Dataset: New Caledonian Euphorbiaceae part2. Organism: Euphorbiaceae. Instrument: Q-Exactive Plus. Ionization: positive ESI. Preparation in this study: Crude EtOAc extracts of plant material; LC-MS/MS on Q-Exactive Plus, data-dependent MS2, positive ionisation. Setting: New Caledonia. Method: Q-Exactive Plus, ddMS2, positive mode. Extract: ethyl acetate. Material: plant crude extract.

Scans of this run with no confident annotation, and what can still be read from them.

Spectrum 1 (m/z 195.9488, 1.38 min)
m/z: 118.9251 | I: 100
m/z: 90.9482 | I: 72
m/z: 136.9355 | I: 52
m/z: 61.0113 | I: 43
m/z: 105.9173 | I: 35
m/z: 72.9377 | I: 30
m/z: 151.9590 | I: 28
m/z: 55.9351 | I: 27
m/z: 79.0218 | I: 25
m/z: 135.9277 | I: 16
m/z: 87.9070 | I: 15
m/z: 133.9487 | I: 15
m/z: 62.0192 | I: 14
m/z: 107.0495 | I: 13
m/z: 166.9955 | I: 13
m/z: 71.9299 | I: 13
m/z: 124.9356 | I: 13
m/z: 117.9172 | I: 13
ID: Reads as inorganic or metal-containing ion. Confidence 0.80.

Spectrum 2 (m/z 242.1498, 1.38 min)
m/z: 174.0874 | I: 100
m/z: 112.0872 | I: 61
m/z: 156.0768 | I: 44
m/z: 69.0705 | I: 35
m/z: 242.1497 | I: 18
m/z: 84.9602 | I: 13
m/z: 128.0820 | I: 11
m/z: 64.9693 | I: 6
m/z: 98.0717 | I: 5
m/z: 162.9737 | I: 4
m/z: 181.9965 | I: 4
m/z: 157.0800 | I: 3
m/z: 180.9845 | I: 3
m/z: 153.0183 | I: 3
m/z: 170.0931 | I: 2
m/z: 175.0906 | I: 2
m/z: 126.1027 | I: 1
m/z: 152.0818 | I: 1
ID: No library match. Formula: undetermined. Small ions: 174.0874 C6H12N3O3+, 156.0768 C6H10N3O2+, 128.0820 C5H10N3O+, 112.0872 C5H10N3+, 69.0705 C5H9+.

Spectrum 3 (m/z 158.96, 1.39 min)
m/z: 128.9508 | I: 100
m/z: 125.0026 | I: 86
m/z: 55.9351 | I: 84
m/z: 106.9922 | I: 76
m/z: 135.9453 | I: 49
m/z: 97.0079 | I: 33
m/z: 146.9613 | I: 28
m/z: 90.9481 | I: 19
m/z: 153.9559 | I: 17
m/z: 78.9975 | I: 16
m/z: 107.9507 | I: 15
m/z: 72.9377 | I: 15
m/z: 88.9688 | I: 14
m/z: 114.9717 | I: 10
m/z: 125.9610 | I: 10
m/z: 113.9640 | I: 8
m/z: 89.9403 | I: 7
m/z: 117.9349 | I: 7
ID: Reads as inorganic or metal-containing ion. Confidence 0.80.

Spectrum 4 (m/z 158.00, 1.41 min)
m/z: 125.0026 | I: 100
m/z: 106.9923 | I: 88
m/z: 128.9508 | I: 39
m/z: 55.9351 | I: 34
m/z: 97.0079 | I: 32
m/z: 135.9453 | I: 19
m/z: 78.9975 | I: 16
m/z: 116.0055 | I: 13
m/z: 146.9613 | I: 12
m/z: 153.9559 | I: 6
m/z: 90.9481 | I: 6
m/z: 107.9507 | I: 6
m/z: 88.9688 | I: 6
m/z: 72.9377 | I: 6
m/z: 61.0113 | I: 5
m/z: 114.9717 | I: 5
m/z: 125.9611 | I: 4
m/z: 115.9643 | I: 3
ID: Reads as inorganic or metal-containing ion. Confidence 0.80.

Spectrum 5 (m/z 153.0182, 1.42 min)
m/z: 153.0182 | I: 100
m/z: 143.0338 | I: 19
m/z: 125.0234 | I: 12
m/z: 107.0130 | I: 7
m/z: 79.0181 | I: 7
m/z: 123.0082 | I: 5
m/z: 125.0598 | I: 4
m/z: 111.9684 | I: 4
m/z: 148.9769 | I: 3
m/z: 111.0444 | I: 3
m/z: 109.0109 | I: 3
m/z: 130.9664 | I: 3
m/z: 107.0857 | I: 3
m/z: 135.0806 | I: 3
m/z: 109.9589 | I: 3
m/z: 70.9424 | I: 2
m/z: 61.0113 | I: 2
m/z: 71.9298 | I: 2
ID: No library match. Formula: undetermined. Small ions: 125.0234 C6H5O3+, 79.0181 C5H3O+.

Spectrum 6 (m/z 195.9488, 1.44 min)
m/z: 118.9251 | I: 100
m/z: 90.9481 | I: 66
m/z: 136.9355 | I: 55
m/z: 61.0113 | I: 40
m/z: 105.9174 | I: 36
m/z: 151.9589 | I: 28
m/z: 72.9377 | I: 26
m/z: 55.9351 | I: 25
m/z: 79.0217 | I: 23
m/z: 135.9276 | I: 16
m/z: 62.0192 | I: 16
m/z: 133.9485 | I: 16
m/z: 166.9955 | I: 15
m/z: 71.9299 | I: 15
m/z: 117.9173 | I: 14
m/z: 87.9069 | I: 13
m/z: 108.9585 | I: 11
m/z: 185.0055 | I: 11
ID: Reads as inorganic or metal-containing ion. Confidence 0.80.

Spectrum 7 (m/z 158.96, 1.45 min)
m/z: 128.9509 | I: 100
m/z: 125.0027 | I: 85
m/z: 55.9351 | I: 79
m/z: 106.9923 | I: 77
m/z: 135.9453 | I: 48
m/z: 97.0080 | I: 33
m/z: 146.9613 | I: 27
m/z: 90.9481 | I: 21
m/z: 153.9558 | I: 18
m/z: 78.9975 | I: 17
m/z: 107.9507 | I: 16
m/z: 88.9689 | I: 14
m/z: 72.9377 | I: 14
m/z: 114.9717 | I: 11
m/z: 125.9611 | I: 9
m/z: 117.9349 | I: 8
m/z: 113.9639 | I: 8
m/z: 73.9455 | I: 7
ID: Reads as inorganic or metal-containing ion. Confidence 0.80.

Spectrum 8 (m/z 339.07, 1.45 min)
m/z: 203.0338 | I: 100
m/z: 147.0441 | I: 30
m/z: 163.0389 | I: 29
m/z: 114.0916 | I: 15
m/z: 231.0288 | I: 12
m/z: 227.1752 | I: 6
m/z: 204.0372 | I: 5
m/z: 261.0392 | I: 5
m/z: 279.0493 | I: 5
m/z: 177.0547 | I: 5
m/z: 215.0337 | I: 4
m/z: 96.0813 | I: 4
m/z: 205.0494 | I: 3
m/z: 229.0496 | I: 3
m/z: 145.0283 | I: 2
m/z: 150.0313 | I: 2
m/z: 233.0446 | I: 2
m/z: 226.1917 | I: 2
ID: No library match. Formula: undetermined. Small ions: 114.0916 C6H12NO+.
